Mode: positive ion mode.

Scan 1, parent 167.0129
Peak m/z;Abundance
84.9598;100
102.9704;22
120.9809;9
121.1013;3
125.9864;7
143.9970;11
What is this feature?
Reads as inorganic or metal-containing ion. Confidence 0.80. Observed at 7.4 min.

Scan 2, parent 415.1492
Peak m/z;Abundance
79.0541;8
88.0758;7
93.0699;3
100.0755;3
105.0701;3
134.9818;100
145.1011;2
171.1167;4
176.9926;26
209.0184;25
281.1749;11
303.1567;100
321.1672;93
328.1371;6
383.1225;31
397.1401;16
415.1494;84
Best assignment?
Mass differences fit H2O to 397.1401, CH4O to 383.1225. Small ions: 79.0541 C6H7+. Formula candidates: C17H29NaO8P+ (score 0.50, explains 82%); C18H29ClNaO7+ (score 0.08, explains 87%). Top candidate: [M+Na]+ of C17H29O8P. Observed at 7.5 min.

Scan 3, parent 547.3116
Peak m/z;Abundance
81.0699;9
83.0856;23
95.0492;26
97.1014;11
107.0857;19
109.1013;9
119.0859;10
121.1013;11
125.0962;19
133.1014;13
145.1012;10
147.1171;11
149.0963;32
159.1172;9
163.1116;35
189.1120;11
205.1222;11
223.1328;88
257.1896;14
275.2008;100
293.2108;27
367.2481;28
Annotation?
Mass differences fit C6H12O6 to 367.2481. Likely formula C27H46O11 ([M+H]+, ion C27H47O11+). Confidence 0.83. Observed at 7.6 min.

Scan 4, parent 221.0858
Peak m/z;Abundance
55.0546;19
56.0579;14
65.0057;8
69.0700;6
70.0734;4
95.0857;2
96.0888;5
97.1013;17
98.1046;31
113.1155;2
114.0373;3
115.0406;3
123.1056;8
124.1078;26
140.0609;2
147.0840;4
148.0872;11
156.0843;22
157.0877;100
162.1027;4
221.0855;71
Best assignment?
Composition C9H18NOS2+; not identified further. The selected precursor is its M+1 isotope peak. Observed at 7.8 min.

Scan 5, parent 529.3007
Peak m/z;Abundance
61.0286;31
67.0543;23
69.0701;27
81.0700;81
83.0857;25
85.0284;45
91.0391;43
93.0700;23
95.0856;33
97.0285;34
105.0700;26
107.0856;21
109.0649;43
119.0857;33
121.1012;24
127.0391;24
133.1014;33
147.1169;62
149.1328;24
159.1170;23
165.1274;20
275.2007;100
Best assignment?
Tentative composition C27H45O10+. Confidence 0.89. Observed at 7.9 min.

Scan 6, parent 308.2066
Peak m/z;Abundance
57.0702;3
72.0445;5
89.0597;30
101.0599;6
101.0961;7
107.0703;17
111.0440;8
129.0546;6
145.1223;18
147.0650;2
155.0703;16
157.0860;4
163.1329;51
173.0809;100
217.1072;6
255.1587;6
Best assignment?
Composition C14H30NO6+; not identified further. Confidence 1.00. Observed at 7.9 min.

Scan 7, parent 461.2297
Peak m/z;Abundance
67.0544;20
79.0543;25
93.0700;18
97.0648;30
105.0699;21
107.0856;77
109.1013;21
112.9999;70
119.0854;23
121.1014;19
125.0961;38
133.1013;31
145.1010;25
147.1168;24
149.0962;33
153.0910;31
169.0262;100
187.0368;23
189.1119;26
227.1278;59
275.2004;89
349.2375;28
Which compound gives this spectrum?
Formula candidates: C22H38O8P+ (score 0.73, explains 100%); C27H34NaO5+ (score 0.11, explains 100%). Top candidate: [M+H]+ of C22H37O8P. If C22H38O8P+: fragments: 275.2004 C18H27O2+, 169.0262 C4H10O5P+, 107.0856 C8H11+. Observed at 8.0 min.

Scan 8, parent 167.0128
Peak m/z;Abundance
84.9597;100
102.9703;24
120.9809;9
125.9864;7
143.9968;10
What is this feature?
Reads as inorganic or metal-containing ion. Confidence 0.80. Observed at 8.1 min.

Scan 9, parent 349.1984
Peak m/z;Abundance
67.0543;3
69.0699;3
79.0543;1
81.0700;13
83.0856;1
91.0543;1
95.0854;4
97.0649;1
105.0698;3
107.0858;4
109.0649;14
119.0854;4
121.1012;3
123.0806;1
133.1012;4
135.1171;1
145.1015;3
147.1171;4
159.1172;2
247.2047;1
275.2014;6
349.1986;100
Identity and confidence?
Fragments: 275.2014 C18H27O2+, 147.1171 C11H15+, 109.0649 C7H9O+, 81.0700 C6H9+. Tentative composition C18H30NaO5+. Confidence 0.54. Observed at 8.1 min.

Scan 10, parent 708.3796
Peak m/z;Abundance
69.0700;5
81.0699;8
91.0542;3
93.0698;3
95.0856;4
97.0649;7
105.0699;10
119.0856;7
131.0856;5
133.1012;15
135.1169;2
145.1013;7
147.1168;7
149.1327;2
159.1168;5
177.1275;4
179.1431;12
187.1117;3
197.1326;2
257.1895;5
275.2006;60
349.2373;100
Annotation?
Tentatively CCC=CCC1C(=O)C=CC1CCCCCCCC(=O)OC(CO)COC1OC(COC2OC(CO)C(O)C(O)C2O)C(O)C(O)C1O or a related isomer (C33H54O15, [M+NH4]+). Confidence 0.50. Observed at 8.1 min.
Structure candidates for C33H54O15 [M+NH4]+, most likely first: CCC=CCC1C(=O)C=CC1CCCCCCCC(=O)OC(CO)COC1OC(COC2OC(CO)C(O)C(O)C2O)C(O)C(O)C1O 5%; CCC=CCC1C(=O)C=CC1CCCCCCCC(=O)OCC(O)COC1OC(COC2OC(CO)C(O)C(O)C2O)C(O)C(O)C1O (in silico) 5%; not listed 90%

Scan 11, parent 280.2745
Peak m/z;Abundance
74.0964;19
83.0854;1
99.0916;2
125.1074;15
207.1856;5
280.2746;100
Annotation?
Likely formula C17H33N3 ([M+H]+, ion C17H34N3+). Likely class: Organonitrogen compounds. Confidence 0.85. Observed at 8.2 min.
Structure candidates for C17H33N3 [M+H]+, most likely first: 2,3-dicyclohexyl-1,1-diethylguanidine, CCN(CC)C(=NC1CCCCC1)NC1CCCCC1 34%; not listed 66%

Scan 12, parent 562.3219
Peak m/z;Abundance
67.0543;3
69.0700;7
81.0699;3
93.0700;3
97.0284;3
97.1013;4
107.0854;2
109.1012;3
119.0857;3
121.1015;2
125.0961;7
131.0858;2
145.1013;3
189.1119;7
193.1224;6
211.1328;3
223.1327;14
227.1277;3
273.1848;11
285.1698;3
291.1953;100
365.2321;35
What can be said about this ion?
Likely formula C27H44O11 ([M+NH4]+, ion C27H48NO11+). Confidence 0.84. Observed at 8.4 min.

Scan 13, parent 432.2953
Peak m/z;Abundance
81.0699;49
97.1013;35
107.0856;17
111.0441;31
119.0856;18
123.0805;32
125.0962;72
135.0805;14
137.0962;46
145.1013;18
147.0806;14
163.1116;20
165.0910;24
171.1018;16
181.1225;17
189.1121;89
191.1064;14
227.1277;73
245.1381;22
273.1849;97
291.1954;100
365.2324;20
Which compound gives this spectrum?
Tentative composition C22H42NO7+. The call may need more than this one scan. Confidence 0.68. Observed at 8.4 min.

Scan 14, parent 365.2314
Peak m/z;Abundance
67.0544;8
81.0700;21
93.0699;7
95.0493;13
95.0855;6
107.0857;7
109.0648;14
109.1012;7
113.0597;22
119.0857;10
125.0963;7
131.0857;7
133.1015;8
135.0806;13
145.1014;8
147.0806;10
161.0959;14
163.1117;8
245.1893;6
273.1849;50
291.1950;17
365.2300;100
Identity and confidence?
Small ions: 113.0597 C6H9O2+, 109.0648 C7H9O+, 81.0700 C6H9+. Formula candidates: C21H33O5+ (score 0.55, explains 100%). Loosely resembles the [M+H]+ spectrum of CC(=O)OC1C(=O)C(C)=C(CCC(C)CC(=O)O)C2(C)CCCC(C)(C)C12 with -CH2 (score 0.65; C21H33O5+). Observed at 8.4 min.

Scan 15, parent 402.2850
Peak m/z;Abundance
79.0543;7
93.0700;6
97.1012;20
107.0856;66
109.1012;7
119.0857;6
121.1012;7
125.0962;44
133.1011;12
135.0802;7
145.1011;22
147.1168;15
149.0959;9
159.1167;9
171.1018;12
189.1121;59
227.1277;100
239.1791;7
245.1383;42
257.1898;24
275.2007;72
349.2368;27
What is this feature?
Fragment formulas: 275.2007 C18H27O2+, 227.1277 C12H19O4+. Tentatively the lipid MG 18:3;O2 (C21H36O6, [M+NH4]+). Confidence 0.51. Observed at 8.5 min.

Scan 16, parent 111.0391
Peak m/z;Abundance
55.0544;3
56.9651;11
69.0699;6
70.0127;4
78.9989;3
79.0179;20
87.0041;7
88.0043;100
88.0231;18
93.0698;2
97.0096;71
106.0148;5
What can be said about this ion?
No confident match or formula. Observed at 8.5 min.

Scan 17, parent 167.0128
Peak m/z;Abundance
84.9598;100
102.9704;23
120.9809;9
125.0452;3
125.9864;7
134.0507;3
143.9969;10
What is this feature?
Reads as inorganic or metal-containing ion. Confidence 0.80. Observed at 8.6 min.

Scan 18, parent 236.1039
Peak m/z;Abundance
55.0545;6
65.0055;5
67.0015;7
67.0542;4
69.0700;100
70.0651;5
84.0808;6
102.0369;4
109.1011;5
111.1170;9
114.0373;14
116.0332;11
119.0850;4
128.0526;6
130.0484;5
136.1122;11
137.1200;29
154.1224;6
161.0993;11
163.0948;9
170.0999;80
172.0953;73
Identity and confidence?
Small ions: 136.1122 C9H14N+, 111.1170 C8H15+, 69.0700 C5H9+. Observed at 8.6 min.

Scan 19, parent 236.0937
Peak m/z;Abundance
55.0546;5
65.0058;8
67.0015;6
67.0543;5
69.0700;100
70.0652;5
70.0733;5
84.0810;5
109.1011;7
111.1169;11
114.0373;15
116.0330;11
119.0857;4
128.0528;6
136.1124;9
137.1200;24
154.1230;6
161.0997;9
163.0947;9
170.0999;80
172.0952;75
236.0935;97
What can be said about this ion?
Small ions: 111.1169 C8H15+, 109.1011 C8H13+, 69.0700 C5H9+. Observed at 8.7 min.

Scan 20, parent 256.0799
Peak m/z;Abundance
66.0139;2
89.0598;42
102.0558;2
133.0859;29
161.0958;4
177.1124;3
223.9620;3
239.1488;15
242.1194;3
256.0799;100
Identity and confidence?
Composition C10H19NNaOS2+; not identified further. Another ion of the same compound would help confirm this. Observed at 8.7 min.

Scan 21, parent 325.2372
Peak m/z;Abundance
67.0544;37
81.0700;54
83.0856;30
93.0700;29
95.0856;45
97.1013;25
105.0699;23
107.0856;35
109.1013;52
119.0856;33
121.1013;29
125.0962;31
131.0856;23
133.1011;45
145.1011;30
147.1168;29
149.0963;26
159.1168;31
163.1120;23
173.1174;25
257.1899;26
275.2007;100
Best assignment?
Small ions: 109.1013 C8H13+, 95.0856 C7H11+, 81.0700 C6H9+. Observed at 8.7 min.

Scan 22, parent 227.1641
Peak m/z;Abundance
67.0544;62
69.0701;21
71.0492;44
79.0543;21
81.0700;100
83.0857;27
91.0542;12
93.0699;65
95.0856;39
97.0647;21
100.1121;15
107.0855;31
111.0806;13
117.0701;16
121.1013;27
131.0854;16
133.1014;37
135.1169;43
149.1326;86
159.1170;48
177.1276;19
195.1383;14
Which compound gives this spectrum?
Mass differences fit CH4O to 195.1383. Main product ions: 149.1326 C11H17+, 93.0699 C7H9+, 81.0700 C6H9+, 67.0544 C5H7+. Likely formula C13H22O3 ([M+H]+, ion C13H23O3+). Confidence 0.78. Observed at 8.7 min.

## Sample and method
Organism: Arabidopsis thaliana
Mass spectrometer: Q Exactive
Study design: Kava (Piper methysticum) styrylpyrone synthases SPS1 and SPS2 and chalcone synthase CHS were expressed in the Arabidopsis thaliana tt4-2 mutant background. Metabolite profiles of independent transgenic lines are compared with the tt4-2 mutant and wild-type Columbia.
This injection: genotype: tt4-2 mutant
Data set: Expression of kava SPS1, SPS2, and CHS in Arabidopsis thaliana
